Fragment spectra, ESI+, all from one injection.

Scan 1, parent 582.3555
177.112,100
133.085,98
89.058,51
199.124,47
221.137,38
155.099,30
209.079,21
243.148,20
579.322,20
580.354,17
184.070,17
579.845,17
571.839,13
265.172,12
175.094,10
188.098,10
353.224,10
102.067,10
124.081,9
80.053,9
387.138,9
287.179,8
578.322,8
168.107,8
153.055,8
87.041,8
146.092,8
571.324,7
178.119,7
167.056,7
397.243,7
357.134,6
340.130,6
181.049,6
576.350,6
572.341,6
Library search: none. Formula: undetermined. Fragments with one fitting formula: 153.055 C8H9O3+, 146.092 C5H12N3O2+. It comes off at 206 s.

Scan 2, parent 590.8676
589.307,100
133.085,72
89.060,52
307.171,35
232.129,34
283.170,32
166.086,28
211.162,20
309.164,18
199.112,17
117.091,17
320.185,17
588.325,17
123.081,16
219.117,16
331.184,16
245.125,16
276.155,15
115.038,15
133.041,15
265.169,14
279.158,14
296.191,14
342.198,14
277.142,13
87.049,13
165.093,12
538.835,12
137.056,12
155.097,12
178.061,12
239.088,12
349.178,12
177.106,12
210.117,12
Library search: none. Formula: undetermined. Fragments with one fitting formula: 117.091 C6H13O2+, 115.038 C5H7O3+, 89.060 C4H9O2+. It comes off at 206 s.

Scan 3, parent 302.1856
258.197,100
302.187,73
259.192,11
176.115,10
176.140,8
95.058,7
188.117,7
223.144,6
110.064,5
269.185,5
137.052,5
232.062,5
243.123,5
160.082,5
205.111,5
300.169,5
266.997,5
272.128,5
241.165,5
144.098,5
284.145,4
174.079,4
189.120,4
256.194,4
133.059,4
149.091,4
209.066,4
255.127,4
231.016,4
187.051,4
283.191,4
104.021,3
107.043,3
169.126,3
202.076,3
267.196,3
Best ion formula, uncertain: C17H24N3O2+. It comes off at 207 s.
Peak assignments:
- 176.140 C7H18N3O2+
- 188.117 C11H14N3+
- 223.144 C12H19N2O2+
- 258.197 C16H24N3+
- 302.187 C17H24N3O2+ (precursor)
